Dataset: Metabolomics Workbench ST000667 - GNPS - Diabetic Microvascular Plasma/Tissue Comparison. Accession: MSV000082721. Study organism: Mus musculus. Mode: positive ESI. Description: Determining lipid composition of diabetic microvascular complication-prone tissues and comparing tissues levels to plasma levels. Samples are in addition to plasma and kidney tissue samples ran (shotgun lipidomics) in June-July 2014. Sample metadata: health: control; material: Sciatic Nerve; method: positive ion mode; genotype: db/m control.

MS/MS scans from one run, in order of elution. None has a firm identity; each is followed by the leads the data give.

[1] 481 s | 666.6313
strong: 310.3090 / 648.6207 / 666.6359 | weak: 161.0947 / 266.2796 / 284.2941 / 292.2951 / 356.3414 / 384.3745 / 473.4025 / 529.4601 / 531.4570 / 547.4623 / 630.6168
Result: Tentative composition C42H84NO4+. This scan alone may not settle the call.

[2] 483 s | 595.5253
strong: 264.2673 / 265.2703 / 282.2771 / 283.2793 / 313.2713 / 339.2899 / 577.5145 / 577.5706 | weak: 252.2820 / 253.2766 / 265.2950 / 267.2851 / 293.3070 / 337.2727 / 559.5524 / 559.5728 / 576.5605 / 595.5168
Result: Tentative composition C37H71O5+. This scan alone may not settle the call. Some main peaks are unassigned, so the spectrum may be mixed.

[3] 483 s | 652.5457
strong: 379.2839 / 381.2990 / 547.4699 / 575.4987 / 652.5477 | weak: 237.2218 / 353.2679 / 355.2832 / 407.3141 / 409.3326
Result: Tentative composition C39H74NO6+.
Peak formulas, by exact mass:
  353.2679 C21H37O4+
  355.2832 C21H39O4+
  379.2839 C23H39O4+
  381.2990 C23H41O4+
  547.4699 C35H63O4+ (loss of C4H11NO2)
  652.5477 C39H74NO6+ precursor

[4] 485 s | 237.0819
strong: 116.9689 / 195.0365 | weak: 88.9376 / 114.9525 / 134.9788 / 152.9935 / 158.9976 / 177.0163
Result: Probably not a sample metabolite as such: calcium adduct ion, CaC8H21O3S+. Estimated probability 0.93.

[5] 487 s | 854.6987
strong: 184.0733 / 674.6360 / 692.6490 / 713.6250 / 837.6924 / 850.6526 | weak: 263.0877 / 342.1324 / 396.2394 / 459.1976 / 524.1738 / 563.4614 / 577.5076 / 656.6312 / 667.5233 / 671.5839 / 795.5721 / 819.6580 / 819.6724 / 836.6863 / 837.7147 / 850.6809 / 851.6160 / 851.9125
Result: Tentative composition C50H96NO9+. This scan alone may not settle the call. Estimated probability 0.81.
Peak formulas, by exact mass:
  184.0733 C9H12O4+•
  396.2394 C21H34NO6+
  674.6360 C48H82O+•
  692.6490 C48H84O2+•
  713.6250 C43H85O7+ (loss of C7H11NO2)
  819.6724 C50H91O8+ (loss of H2O + NH3)

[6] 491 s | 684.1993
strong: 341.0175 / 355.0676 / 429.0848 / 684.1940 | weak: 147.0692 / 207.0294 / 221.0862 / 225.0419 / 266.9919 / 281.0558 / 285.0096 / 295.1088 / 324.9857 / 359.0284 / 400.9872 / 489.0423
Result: Reads as siloxane background ion. Estimated probability 0.95.

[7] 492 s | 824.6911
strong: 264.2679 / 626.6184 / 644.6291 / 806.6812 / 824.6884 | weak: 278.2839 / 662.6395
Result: Composition C49H94NO8+; not identified further.

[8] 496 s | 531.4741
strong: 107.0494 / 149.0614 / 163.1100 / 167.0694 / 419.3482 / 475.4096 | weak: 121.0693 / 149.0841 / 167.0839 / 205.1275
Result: Composition C35H63O3+; not identified further. Another ion of the same compound would help confirm this.

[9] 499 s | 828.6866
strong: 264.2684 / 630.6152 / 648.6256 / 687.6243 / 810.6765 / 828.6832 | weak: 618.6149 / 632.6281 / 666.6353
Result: Composition C48H94NO9+; not identified further.

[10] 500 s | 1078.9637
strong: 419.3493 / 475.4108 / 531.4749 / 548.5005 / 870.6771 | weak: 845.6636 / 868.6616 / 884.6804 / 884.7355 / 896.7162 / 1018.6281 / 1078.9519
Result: Tentative composition C70H128NO6+. Another ion of the same compound would help confirm this. Some main peaks are unassigned, so the spectrum may be mixed.

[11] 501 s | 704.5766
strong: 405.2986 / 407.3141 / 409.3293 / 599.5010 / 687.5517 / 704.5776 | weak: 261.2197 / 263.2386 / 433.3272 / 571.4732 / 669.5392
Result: Ion C43H78NO6+, likely [M+NH4]+ of C43H74O6; structure open. Estimated probability 0.98.
Peak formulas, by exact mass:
  263.2386 C18H31O+
  405.2986 C25H41O4+
  407.3141 C25H43O4+
  409.3293 C25H45O4+
  599.5010 C39H67O4+ (loss of C4H11NO2)
  704.5776 C43H78NO6+ precursor

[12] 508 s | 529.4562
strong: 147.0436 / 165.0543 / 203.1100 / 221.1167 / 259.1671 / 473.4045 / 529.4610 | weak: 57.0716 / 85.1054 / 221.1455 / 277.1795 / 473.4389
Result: Composition C35H61O3+; not identified further. This scan alone may not settle the call. Estimated probability 0.92.
Peak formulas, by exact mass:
  147.0436 C9H7O2+
  165.0543 C9H9O3+
  221.1167 C13H17O3+
  277.1795 C17H25O3+
  473.4389 C32H57O2+ (loss of C3H4O)
  529.4610 C35H61O3+ precursor

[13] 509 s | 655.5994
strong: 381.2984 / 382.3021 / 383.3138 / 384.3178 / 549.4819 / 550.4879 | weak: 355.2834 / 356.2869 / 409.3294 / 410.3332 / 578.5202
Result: Tentative composition C39H79N2O5+. Another ion of the same compound would help confirm this. Some main peaks are unassigned, so the spectrum may be mixed.

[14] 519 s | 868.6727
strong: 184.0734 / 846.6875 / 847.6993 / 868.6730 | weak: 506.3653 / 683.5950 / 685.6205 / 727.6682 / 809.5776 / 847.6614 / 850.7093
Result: Tentative composition C50H95NO8P+.

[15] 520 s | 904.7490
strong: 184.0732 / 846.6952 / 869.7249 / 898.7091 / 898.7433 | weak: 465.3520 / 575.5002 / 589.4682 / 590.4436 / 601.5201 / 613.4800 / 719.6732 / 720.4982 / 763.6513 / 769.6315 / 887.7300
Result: Tentative composition C55H102NO8+. This scan alone may not settle the call. Estimated probability 0.55.
Peak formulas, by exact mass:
  184.0732 C9H12O4+•
  465.3520 C35H45+
  575.5002 C37H67O4+
  589.4682 C33H65O8+
  601.5201 C39H69O4+
  763.6513 C47H87O7+ (loss of C8H15NO)
  846.6952 C52H94O8+•
  869.7249 C55H97O7+ (loss of H2O + NH3)
  887.7300 C55H99O8+ (loss of NH3)

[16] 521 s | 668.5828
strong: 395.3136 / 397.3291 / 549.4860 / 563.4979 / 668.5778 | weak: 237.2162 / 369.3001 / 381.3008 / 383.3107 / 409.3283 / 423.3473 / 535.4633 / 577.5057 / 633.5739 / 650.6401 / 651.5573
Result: Tentative composition C40H78NO6+.
Peak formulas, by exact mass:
  369.3001 C22H41O4+
  381.3008 C23H41O4+
  395.3136 C24H43O4+
  397.3291 C24H45O4+
  423.3473 C26H47O4+
  549.4860 C35H65O4+ (loss of C5H13NO2)
  651.5573 C40H75O6+ (loss of NH3)
  668.5778 C40H78NO6+ precursor
